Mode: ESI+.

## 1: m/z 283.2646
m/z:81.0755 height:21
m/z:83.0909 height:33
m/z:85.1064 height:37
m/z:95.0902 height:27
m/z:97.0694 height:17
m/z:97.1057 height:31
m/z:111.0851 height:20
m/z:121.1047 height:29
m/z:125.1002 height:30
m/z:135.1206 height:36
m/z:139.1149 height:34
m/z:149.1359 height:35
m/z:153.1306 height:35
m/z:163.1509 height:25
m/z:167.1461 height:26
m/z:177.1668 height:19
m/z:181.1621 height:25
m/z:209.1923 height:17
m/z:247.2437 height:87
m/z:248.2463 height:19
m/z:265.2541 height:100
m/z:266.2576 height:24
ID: The ion is C18H35O2+. This scan alone may not settle the call. Some main peaks are unassigned, so the spectrum may be mixed. It comes off at 6.3 min.

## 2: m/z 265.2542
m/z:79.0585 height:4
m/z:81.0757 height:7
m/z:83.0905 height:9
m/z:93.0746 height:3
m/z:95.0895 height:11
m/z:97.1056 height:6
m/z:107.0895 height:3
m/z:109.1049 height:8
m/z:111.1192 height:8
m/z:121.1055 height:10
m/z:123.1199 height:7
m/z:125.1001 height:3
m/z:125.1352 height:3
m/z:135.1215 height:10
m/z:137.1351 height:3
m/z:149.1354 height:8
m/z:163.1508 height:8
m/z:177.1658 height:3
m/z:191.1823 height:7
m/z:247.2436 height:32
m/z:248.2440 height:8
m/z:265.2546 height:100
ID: The ion is C18H33O+. This scan alone may not settle the call. It comes off at 6.3 min.

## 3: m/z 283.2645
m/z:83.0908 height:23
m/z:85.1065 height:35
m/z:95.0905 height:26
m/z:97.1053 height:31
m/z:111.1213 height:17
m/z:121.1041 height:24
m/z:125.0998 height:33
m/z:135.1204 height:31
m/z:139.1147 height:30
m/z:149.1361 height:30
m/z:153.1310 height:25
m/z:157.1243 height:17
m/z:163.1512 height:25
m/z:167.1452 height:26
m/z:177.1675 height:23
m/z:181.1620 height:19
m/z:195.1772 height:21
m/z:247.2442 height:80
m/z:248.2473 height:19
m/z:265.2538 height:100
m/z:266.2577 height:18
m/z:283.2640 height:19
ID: The ion is C18H35O2+. This scan alone may not settle the call. Some main peaks are unassigned, so the spectrum may be mixed. It comes off at 6.3 min.

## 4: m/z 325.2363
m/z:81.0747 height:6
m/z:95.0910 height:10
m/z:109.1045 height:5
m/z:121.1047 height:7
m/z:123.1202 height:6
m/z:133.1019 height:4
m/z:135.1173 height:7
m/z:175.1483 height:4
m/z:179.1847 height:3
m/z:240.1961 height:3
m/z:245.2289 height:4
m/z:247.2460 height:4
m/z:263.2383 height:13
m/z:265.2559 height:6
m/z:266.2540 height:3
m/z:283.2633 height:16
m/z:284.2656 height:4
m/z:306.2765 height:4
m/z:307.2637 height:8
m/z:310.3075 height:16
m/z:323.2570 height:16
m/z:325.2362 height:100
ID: The ion is C17H34NaO4+. Another ion of the same compound would help confirm this. It comes off at 6.4 min.

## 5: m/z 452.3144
m/z:85.1059 height:4
m/z:146.0929 height:3
m/z:198.0588 height:4
m/z:216.0671 height:3
m/z:235.2431 height:3 ann:C17H31+
m/z:280.3011 height:65 ann:C19H38N+ loss of C3H9O6P
m/z:281.3062 height:9
m/z:282.2813 height:4 ann:C18H36NO+ loss of C4H11O5P
m/z:282.3018 height:4
m/z:298.3101 height:19 ann:C19H40NO+ loss of C3H7O5P
m/z:299.3147 height:7
m/z:313.2739 height:38 ann:C19H37O3+ loss of C3H10NO3P
m/z:314.2777 height:4
m/z:378.2720 height:5
m/z:379.2737 height:6
m/z:393.2505 height:4
m/z:409.2737 height:5 ann:C20H42O6P+ loss of C2H5N
m/z:434.2985 height:13
m/z:436.2743 height:7
m/z:450.3474 height:9
m/z:450.7798 height:4
m/z:452.3151 height:100 ann:C22H47NO6P+ precursor
ID: Best ion formula, uncertain: C22H47NO6P+. It comes off at 6.4 min.

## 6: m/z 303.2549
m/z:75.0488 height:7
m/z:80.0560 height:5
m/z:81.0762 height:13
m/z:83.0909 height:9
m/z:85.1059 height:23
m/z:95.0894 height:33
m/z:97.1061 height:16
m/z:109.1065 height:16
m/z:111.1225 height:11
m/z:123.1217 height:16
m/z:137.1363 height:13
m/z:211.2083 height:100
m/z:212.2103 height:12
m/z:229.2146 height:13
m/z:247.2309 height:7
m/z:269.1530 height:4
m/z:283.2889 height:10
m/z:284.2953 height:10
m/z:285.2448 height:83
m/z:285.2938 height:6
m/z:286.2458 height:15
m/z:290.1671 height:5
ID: The ion is C17H35O4+. This scan alone may not settle the call. It comes off at 6.4 min.

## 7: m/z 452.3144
m/z:85.0288 height:3 ann:C4H5O2+
m/z:95.0906 height:3
m/z:125.1388 height:3
m/z:142.0267 height:4 ann:C2H9NO4P+
m/z:155.0137 height:12
m/z:280.2527 height:3
m/z:280.3017 height:58 ann:C19H38N+ loss of C3H9O6P
m/z:281.3022 height:6
m/z:282.2803 height:4 ann:C18H36NO+ loss of C4H11O5P
m/z:282.3002 height:5
m/z:298.3113 height:21 ann:C19H40NO+ loss of C3H7O5P
m/z:299.3171 height:5
m/z:313.2735 height:40 ann:C19H37O3+ loss of C3H10NO3P
m/z:314.2795 height:4
m/z:378.2741 height:5
m/z:409.2717 height:4 ann:C20H42O6P+ loss of C2H5N
m/z:411.2908 height:4 ann:C20H44O6P+ loss of C2H3N
m/z:434.2955 height:7
m/z:436.2679 height:3
m/z:450.2550 height:4
m/z:450.3648 height:13
m/z:452.3145 height:100 ann:C22H47NO6P+ precursor
ID: Best ion formula, uncertain: C22H47NO6P+. Likely class: Glycerophospholipids. It comes off at 6.4 min.

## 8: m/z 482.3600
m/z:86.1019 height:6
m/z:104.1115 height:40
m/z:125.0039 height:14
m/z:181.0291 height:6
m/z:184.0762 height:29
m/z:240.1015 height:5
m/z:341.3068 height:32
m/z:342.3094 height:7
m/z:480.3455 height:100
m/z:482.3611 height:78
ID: Likely the lipid LPC O-16:0 (C24H52NO6P, [M+H]+). It comes off at 6.4 min.

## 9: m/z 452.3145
m/z:97.1071 height:3
m/z:142.0316 height:2
m/z:155.0121 height:4 ann:C3H8O5P+
m/z:198.0596 height:3
m/z:280.3015 height:52 ann:C19H38N+ loss of C3H9O6P
m/z:281.3054 height:18
m/z:282.2833 height:5 ann:C18H36NO+ loss of C4H11O5P
m/z:298.3112 height:16 ann:C19H40NO+ loss of C3H7O5P
m/z:299.3156 height:4
m/z:313.2773 height:23 ann:C19H37O3+ loss of C3H10NO3P
m/z:314.2779 height:3
m/z:434.3062 height:7 ann:C22H45NO5P+ loss of H2O
m/z:436.2905 height:2
m/z:450.3620 height:6
m/z:452.3149 height:100 ann:C22H47NO6P+ precursor
ID: Likely the lipid LPE O-17:1 (C22H46NO6P, [M+H]+). It comes off at 6.4 min.

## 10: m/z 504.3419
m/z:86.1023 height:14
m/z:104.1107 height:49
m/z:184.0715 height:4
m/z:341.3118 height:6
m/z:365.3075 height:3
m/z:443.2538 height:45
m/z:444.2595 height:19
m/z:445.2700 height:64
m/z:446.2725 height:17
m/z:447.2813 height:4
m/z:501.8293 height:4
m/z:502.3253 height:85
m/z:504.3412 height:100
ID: The ion is C24H52NNaO6P+. This scan alone may not settle the call. It comes off at 6.4 min.

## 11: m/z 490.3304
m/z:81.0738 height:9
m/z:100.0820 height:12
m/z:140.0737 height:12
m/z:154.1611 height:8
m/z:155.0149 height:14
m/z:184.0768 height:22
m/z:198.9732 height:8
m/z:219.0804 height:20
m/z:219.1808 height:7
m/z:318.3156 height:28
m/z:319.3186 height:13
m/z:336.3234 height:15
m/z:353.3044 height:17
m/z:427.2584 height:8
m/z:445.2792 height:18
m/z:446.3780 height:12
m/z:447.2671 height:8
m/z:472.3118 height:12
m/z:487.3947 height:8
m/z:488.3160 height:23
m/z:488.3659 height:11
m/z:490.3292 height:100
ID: Not annotated. It comes off at 6.4 min.

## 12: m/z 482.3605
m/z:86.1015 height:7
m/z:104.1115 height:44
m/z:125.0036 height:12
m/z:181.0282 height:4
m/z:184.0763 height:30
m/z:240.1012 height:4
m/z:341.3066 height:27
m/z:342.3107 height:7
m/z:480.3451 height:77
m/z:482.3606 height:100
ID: The ion is C24H53NO6P+. It comes off at 6.4 min.

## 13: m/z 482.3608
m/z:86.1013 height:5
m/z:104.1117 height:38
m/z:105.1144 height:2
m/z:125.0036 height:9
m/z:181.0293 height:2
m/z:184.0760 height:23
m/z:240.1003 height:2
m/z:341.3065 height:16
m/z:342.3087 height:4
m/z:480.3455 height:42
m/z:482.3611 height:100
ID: Likely the lipid LPC O-16:0 (C24H52NO6P, [M+H]+). It comes off at 6.4 min.

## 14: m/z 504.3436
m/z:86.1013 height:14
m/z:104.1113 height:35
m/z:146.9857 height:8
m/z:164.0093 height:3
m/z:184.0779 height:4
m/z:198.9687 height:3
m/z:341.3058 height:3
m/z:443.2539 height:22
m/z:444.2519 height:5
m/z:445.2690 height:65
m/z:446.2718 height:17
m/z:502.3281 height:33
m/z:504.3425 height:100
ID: Tentatively the lipid LPC O-16:0 (C24H52NO6P, [M+Na]+). It comes off at 6.4 min.

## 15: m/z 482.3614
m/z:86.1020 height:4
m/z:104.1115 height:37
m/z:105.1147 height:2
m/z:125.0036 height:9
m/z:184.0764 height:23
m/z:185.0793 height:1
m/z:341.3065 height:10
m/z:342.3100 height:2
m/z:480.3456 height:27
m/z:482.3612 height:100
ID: The ion is C24H53NO6P+. It comes off at 6.4 min.

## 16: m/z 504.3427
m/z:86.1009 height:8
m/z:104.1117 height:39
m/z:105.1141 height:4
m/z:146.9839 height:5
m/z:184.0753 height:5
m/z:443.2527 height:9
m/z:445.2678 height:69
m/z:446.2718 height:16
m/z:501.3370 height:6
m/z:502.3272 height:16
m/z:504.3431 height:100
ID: The ion is C24H52NNaO6P+. This scan alone may not settle the call. It comes off at 6.4 min.

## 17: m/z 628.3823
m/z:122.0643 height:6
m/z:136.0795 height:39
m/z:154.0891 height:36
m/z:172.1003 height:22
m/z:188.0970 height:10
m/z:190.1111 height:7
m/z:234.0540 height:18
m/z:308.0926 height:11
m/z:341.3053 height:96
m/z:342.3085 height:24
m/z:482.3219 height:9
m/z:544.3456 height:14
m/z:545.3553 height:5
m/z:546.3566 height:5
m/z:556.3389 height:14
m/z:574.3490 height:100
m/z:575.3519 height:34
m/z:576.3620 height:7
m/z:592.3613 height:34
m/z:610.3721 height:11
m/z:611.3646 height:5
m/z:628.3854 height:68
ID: Precursor loses H2O to 610.3721, 2 H2O to 592.3613. It comes off at 6.4 min.

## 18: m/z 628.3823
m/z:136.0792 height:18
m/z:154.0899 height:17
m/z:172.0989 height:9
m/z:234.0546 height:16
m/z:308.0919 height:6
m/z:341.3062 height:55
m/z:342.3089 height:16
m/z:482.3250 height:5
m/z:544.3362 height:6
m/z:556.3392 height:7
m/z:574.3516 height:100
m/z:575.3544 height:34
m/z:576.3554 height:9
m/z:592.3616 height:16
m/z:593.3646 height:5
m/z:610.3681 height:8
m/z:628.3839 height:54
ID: Precursor loses 2 H2O to 592.3616, 3 H2O to 574.3516. It comes off at 6.4 min.

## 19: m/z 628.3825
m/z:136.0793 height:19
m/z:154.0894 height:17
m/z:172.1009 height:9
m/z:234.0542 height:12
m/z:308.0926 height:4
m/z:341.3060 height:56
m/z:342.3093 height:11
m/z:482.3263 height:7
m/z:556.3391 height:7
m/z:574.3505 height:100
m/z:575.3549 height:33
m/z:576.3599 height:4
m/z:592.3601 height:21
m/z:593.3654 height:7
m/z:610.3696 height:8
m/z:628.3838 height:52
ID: Precursor loses 2 H2O to 592.3601, 3 H2O to 574.3505. It comes off at 6.5 min.

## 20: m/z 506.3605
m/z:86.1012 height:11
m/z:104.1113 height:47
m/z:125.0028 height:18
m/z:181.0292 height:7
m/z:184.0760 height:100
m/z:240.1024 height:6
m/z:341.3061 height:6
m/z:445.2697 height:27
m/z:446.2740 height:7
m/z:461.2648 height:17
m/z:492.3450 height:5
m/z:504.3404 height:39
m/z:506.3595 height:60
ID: The ion is C26H53NO6P+. This scan alone may not settle the call. It comes off at 6.5 min.

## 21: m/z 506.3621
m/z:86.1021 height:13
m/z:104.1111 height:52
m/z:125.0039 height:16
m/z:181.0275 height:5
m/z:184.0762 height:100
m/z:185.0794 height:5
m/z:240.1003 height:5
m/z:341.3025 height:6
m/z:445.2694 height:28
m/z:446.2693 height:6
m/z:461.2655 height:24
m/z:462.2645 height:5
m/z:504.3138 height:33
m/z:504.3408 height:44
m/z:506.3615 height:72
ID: C26H53NO6P+; most likely C26H52NO6P as [M+H]+. No structure assigned. It comes off at 6.5 min.

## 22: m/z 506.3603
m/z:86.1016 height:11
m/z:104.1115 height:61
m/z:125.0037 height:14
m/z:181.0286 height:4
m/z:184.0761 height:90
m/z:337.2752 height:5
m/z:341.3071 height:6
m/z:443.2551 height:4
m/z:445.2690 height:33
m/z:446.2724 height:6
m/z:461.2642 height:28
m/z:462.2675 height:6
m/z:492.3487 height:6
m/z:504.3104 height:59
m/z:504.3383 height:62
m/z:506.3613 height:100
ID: Tentatively the lipid LPC O-18:2 (C26H52NO6P, [M+H]+). Some main peaks are unassigned, so the spectrum may be mixed. It comes off at 6.5 min.

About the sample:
Organism or sample type: Homo sapiens
MS platform: impact
Study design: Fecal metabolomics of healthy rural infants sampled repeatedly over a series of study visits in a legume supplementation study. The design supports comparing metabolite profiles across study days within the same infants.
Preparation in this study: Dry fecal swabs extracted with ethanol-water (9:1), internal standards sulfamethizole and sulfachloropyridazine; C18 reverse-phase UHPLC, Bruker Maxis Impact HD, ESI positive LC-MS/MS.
Sample metadata: clinical group: healthy; time: day 2; extract: ethanol-water (9:1); method: C18 reverse phase, ESI positive, Maxis Impact HD; material: feces
Study: Malawi Legume Study
Tags: Stool, metabolomics
